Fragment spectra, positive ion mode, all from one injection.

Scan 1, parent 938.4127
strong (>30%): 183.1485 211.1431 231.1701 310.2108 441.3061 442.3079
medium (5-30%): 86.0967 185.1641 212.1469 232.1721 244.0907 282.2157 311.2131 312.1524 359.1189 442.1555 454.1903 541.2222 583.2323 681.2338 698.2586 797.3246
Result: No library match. Formula: undetermined. Fragments with one fitting formula: 86.0967 C5H12N+. Eluted at 4.3 min.

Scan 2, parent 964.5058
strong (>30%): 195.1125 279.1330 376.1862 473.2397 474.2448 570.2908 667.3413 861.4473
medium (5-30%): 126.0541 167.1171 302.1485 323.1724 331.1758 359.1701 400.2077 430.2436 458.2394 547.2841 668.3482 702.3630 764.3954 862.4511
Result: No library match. Formula: undetermined. Eluted at 4.3 min.

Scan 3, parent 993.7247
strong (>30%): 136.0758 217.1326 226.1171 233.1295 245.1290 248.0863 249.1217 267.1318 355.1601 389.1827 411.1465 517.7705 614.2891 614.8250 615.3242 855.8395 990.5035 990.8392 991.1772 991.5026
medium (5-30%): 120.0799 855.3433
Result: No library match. Formula: undetermined. Fragments with one fitting formula: 136.0758 C8H10NO+, 120.0799 C8H10N+. Eluted at 4.3 min.

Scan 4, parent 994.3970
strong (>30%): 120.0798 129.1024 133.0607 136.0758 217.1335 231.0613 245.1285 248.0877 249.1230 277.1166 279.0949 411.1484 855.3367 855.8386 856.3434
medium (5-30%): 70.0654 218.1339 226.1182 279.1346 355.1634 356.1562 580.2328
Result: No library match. Formula: undetermined. Fragments with one fitting formula: 136.0758 C8H10NO+, 70.0654 C4H8N+. Eluted at 4.2 min.

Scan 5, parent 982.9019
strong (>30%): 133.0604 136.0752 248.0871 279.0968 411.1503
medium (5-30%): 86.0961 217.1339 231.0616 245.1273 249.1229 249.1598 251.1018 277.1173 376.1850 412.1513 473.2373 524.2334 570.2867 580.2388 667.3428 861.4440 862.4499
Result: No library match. Formula: undetermined. Fragments with one fitting formula: 86.0961 C5H12N+. Eluted at 4.2 min.

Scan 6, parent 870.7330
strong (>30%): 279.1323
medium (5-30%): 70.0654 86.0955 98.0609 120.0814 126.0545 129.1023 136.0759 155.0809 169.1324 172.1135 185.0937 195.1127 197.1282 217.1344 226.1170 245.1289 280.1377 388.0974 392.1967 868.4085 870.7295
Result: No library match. Formula: undetermined. Fragments with one fitting formula: 136.0759 C8H10NO+, 120.0814 C8H10N+, 98.0609 C5H8NO+, 86.0955 C5H12N+, 70.0654 C4H8N+. Eluted at 4.2 min.

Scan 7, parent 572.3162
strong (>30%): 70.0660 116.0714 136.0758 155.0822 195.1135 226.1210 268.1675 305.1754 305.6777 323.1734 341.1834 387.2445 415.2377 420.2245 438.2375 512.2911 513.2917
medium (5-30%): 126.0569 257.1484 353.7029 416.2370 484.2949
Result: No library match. Formula: undetermined. Fragments with one fitting formula: 136.0758 C8H10NO+, 116.0714 C5H10NO2+, 70.0660 C4H8N+. Eluted at 3.9 min.

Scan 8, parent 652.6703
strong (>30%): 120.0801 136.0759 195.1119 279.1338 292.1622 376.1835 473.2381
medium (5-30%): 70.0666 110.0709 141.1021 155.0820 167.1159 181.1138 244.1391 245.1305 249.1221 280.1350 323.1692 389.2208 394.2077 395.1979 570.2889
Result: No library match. Formula: undetermined. Fragments with one fitting formula: 136.0759 C8H10NO+, 120.0801 C8H10N+, 110.0709 C5H8N3+. Eluted at 4.2 min.

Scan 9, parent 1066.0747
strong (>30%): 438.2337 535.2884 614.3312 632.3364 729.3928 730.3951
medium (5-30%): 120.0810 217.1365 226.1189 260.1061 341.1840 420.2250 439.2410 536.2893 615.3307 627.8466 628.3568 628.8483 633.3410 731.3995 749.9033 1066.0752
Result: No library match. Formula: undetermined. Fragments with one fitting formula: 120.0810 C8H10N+. Eluted at 4.2 min.

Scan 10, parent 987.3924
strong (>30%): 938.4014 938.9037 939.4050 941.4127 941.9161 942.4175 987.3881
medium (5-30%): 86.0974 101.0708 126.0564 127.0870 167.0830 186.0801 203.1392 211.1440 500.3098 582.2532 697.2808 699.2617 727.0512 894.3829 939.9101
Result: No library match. Formula: undetermined. Fragments with one fitting formula: 127.0870 C6H11N2O+, 101.0708 C4H9N2O+, 86.0974 C5H12N+. Eluted at 3.8 min.

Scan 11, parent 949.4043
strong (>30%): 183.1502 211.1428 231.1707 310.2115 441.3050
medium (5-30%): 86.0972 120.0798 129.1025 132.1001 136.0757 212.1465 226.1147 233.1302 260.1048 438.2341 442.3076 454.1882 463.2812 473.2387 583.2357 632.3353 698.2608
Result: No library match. Formula: undetermined. Fragments with one fitting formula: 120.0798 C8H10N+, 86.0972 C5H12N+. Eluted at 4.3 min.

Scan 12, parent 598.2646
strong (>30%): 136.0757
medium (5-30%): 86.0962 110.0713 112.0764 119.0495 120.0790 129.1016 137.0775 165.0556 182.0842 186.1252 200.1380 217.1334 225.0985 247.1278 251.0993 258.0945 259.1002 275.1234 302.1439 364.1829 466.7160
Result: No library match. Formula: undetermined. Fragments with one fitting formula: 112.0764 C6H10NO+, 86.0962 C5H12N+. Eluted at 4.2 min.

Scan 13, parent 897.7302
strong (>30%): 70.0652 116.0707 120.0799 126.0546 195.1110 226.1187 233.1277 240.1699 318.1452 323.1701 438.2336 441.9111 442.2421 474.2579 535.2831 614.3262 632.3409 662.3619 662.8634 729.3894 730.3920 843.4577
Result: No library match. Formula: undetermined. Fragments with one fitting formula: 120.0799 C8H10N+, 116.0707 C5H10NO2+, 70.0652 C4H8N+. Eluted at 4.3 min.

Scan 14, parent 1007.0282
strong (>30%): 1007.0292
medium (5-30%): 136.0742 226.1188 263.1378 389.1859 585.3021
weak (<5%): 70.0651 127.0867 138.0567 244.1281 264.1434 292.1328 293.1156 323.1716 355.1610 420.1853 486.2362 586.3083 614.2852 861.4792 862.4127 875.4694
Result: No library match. Formula: undetermined. Fragments with one fitting formula: 127.0867 C6H11N2O+, 70.0651 C4H8N+. Eluted at 4.0 min.

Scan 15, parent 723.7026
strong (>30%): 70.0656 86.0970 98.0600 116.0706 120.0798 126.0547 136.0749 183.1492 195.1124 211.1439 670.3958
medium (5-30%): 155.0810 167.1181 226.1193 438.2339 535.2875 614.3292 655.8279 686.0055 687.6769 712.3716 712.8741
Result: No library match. Formula: undetermined. Fragments with one fitting formula: 167.1181 C9H15N2O+, 120.0798 C8H10N+, 116.0706 C5H10NO2+, 86.0970 C5H12N+, 70.0656 C4H8N+. Eluted at 4.2 min.

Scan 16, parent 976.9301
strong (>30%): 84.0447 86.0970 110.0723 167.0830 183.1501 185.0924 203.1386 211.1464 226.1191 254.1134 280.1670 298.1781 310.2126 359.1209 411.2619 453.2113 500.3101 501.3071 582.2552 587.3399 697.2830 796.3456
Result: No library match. Formula: undetermined. Fragments with one fitting formula: 86.0970 C5H12N+, 84.0447 C4H6NO+. Eluted at 3.8 min.

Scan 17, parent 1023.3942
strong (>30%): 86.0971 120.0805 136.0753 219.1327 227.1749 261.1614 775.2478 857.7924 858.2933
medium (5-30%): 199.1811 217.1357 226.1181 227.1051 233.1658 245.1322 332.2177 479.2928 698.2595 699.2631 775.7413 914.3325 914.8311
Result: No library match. Formula: undetermined. Fragments with one fitting formula: 120.0805 C8H10N+, 86.0971 C5H12N+. Eluted at 4.2 min.

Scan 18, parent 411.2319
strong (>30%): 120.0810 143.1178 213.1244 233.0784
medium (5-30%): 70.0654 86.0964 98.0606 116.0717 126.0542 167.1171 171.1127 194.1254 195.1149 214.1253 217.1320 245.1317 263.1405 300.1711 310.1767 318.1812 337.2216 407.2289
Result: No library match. Formula: undetermined. Fragments with one fitting formula: 120.0810 C8H10N+, 98.0606 C5H8NO+, 86.0964 C5H12N+, 70.0654 C4H8N+. Eluted at 3.9 min.

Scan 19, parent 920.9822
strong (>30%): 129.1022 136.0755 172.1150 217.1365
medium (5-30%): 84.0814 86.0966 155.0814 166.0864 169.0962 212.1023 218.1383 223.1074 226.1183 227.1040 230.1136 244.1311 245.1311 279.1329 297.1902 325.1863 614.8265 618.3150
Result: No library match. Formula: undetermined. Fragments with one fitting formula: 86.0966 C5H12N+, 84.0814 C5H10N+. Eluted at 4.2 min.

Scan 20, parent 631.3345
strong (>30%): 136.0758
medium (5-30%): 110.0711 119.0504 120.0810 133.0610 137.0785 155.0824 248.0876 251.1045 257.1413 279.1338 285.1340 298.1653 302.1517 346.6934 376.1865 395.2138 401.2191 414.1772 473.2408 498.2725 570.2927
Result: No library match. Formula: undetermined. Fragments with one fitting formula: 136.0758 C8H10NO+, 120.0810 C8H10N+, 110.0711 C5H8N3+. Eluted at 3.9 min.

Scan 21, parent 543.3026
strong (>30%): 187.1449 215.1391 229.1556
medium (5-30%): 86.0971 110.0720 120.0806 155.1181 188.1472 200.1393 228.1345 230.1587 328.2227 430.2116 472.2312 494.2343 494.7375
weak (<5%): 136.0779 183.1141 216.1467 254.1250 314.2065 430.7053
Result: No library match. Formula: undetermined. Fragments with one fitting formula: 155.1181 C8H15N2O+, 120.0806 C8H10N+, 86.0971 C5H12N+. Eluted at 3.8 min.

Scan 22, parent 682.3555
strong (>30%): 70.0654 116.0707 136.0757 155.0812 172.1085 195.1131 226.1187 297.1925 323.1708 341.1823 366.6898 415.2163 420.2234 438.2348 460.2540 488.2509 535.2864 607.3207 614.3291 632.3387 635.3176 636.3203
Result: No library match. Formula: undetermined. Fragments with one fitting formula: 116.0707 C5H10NO2+, 70.0654 C4H8N+. Eluted at 3.9 min.

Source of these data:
Sample origin: Homo sapiens
Acquired on: maXis
Material: saliva
Extract: methanol
Time: time point 3
Data set: SEED - Saliva Metabolomics
Keywords: SEED, Saliva
